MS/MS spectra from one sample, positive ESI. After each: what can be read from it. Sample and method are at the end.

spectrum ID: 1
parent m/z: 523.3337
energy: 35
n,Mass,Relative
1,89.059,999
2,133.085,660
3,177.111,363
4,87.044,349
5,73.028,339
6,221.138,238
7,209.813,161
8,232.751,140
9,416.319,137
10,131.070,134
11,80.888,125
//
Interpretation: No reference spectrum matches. Formula: undetermined. The spectrum may be mixed. Eluted at 0.3 min.

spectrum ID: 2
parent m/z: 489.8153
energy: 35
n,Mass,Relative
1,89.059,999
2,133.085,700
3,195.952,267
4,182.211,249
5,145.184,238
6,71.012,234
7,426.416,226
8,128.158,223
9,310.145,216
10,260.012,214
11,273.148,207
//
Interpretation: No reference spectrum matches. Formula: undetermined. The spectrum may be mixed. Eluted at 1.4 min.

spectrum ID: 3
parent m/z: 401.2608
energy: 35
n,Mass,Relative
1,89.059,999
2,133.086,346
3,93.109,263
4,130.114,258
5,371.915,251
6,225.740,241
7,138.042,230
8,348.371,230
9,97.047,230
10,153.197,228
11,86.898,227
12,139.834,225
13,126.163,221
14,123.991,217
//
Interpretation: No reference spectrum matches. Formula: undetermined. Eluted at 0.2 min.

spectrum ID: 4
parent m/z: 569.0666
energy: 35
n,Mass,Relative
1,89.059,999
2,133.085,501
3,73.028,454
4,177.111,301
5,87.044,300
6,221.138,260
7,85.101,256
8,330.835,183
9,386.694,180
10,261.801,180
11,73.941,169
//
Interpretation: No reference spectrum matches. Tentative formulas, best first: C23H22O15P+ 0.22. The spectrum may be mixed. Eluted at 0.8 min.

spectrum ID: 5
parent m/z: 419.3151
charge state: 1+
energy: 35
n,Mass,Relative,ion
1,149.023,999,C8H5O3+
2,85.101,239,C6H13+
3,71.085,227,C5H11+
4,258.248,153,
5,69.925,133,
6,249.750,129,
7,193.107,119,
8,85.105,116,
//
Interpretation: [M+H]+ of C26H42O4; probably Diisononyl phthalate, CC(C)CCCCCCOC(=O)c1ccccc1C(=O)OCCCCCCC(C)C or a near isomer. Class: Benzene and substituted derivatives. Eluted at 1.5 min.
Possible structures for C26H42O4 [M+H]+ (probability): 33% Diisononyl phthalate, CC(C)CCCCCCOC(=O)c1ccccc1C(=O)OCCCCCCC(C)C; 9% Bis(3,5,5-trimethylhexyl) phthalate, CC(CCOC(=O)c1ccccc1C(=O)OCCC(C)CC(C)(C)C)CC(C)(C)C; 5% bis(2,4-dimethylheptyl) benzene-1,2-dicarboxylate, CCCC(C)CC(C)COC(=O)c1ccccc1C(=O)OCC(C)CC(C)CCC; 4% Dinonyl phthalate, CCCCCCCCCOC(=O)c1ccccc1C(=O)OCCCCCCCCC; 49% something else

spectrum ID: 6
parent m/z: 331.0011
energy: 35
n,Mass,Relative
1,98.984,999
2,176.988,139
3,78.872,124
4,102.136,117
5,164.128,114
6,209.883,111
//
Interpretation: Likely inorganic or metal-containing ion. Eluted at 0.8 min.

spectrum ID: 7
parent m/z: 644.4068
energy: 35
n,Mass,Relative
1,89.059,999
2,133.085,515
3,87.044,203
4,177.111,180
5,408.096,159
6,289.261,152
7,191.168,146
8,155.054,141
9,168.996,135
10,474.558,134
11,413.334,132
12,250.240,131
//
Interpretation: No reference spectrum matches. Formula: undetermined. The spectrum may be mixed. Eluted at 0.1 min.

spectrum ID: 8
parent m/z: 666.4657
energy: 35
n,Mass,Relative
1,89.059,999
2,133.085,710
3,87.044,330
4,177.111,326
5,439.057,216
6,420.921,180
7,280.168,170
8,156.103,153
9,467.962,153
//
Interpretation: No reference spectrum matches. Tentative formulas, best first: C36H64N3O8+ 0.24. The spectrum may be mixed. Eluted at 1.3 min.

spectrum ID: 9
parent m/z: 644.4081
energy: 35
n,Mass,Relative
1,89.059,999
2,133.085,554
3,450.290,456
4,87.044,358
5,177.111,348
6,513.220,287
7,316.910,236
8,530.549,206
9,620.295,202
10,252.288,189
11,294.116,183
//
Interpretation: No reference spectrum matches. Formula: undetermined. The spectrum may be mixed. Eluted at 1.6 min.

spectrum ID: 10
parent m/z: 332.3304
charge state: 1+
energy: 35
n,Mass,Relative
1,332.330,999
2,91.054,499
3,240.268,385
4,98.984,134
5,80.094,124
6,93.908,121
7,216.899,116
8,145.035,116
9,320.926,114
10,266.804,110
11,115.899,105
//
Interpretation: [M]+ of C23H42N; a weak lead is Benzyl-dimethyl-tetradecylammonium, CCCCCCCCCCCCCC[N+](C)(C)Cc1ccccc1 or something close to it. Eluted at 0.4 min.

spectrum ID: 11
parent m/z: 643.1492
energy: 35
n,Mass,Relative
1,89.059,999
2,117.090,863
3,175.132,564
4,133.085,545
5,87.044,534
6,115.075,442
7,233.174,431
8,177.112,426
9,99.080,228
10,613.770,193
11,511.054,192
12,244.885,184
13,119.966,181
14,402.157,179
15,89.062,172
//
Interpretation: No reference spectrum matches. Tentative formulas, best first: C27H31O18+ 0.91. If right, neutral C27H30O18, [M+H]+. Assuming C27H31O18+: assigned ions: 511.054 C17H19O18+, 177.112 C8H17O4+, 175.132 C9H19O3+, 133.085 C6H13O3+, 117.090 C6H13O2+, 115.075 C6H11O2+, 99.080 C6H11O+, 89.059 C4H9O2+, 87.044 C4H7O2+. The spectrum may be mixed. Eluted at 1.6 min.

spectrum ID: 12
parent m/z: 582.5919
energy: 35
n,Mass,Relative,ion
1,282.278,999,C18H36NO+
2,537.534,588,C34H69N2O2+ loss of C2H7N
3,89.059,281,
4,281.294,258,C18H37N2+
5,299.304,213,C18H39N2O+
6,133.085,188,
7,155.099,73,
8,178.807,65,
//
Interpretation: Tentative composition C36H76N3O2+. The spectrum may be mixed. Eluted at 1.1 min.
Possible structures for C36H72N2O2 [M+NH4]+ (probability): 16% N-[2-(hexadecanoylamino)ethyl]octadecanamide, CCCCCCCCCCCCCCCCCC(=O)NCCNC(=O)CCCCCCCCCCCCCCC; 84% something else

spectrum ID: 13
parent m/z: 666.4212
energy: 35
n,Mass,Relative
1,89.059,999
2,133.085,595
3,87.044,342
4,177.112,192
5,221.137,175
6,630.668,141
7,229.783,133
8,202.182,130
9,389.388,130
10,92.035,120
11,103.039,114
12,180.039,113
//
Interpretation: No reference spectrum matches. Formula: undetermined. The spectrum may be mixed. Eluted at 1.4 min.

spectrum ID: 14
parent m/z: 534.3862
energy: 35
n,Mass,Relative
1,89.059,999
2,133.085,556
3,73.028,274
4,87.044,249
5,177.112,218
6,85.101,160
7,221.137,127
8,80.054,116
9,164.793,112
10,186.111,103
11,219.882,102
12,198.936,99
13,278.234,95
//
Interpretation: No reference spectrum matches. Formula: undetermined. The spectrum may be mixed. Eluted at 0.4 min.

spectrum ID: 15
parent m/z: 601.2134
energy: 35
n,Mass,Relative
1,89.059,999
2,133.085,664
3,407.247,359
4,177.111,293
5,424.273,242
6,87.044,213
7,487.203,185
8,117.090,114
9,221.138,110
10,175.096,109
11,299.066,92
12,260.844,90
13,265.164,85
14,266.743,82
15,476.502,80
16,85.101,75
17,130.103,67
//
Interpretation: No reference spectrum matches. Formula: undetermined. The spectrum may be mixed. Eluted at 1.6 min.

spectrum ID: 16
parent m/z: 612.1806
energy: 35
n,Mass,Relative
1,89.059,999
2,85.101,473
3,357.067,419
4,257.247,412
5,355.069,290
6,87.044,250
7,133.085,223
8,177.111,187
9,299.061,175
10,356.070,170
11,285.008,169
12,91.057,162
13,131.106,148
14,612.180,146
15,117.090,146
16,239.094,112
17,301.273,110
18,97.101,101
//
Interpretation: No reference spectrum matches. Formula: undetermined. The spectrum may be mixed. Eluted at 1.7 min.

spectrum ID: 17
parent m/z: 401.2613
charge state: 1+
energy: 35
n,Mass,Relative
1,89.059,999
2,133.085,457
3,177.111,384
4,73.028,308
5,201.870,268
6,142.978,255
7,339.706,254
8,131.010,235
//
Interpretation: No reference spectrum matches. Formula: undetermined. Eluted at 1.2 min.

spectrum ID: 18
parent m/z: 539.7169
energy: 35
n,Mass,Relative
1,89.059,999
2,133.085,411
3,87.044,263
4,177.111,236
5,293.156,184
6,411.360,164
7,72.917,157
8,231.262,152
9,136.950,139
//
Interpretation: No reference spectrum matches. Formula: undetermined. The spectrum may be mixed. Eluted at 0.3 min.

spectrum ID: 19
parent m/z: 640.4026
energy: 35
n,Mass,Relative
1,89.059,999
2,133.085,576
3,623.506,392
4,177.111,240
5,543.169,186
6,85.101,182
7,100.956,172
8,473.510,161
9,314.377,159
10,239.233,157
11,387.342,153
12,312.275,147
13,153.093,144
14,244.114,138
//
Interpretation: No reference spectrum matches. Formula: undetermined. The spectrum may be mixed. Eluted at 1.3 min.

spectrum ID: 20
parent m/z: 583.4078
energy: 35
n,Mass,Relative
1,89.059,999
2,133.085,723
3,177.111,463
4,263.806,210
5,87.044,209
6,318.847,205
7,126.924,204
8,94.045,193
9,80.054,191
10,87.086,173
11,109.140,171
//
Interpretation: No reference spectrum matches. Formula: undetermined. The spectrum may be mixed. Eluted at 0.3 min.

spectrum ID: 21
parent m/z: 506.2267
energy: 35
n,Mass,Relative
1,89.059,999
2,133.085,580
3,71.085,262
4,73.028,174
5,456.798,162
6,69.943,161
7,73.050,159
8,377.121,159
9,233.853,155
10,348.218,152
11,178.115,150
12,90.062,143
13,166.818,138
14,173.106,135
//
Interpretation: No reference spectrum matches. Formula: undetermined. The spectrum may be mixed. Eluted at 1.6 min.

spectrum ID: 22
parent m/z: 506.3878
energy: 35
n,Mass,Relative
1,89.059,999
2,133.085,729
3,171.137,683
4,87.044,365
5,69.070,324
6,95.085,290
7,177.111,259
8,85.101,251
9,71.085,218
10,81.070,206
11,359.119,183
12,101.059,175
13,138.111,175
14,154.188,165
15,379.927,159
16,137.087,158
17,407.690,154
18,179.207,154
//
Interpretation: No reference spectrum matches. Formula: undetermined. The spectrum may be mixed. Eluted at 1.6 min.

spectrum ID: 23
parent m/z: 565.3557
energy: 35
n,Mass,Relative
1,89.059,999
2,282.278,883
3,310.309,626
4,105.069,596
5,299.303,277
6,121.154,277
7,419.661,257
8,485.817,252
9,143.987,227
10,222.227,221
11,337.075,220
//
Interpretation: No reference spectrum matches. Formula: undetermined. The spectrum may be mixed. Eluted at 0.8 min.

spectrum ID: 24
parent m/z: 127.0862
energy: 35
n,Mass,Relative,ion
1,85.076,999,C4H9N2+ loss of C2H2O
2,74.067,81,
3,56.934,79,
4,93.895,78,
5,77.988,75,
//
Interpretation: Ion C6H11N2O+, likely [M+H]+ of C6H10N2O; structure open. The spectrum may be mixed. Eluted at 1.5 min.

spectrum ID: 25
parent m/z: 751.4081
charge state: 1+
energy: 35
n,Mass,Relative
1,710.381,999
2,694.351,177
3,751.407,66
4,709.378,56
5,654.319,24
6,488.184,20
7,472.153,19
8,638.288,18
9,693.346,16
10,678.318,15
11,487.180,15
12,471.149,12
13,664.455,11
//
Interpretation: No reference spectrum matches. Tentative formulas, best first: C49H55N2O5+ 0.16. Eluted at 1.6 min.

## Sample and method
Sample origin: Homo sapiens
Instrument: Obitrap ID-X Tribrid
Study design: Human tibial bone from four body donors was sampled fresh and again after skeletonisation outdoors at several post-mortem intervals. Metabolomics and lipidomics were run to find markers that separate fresh from decomposed bone and estimate the post-mortem interval.
This injection: time: 219 days post-mortem; clinical group: deceased body donor; decomposition stage: Skeletonised; material: tibial bone; method: HILIC, positive ESI, metabolomics
Data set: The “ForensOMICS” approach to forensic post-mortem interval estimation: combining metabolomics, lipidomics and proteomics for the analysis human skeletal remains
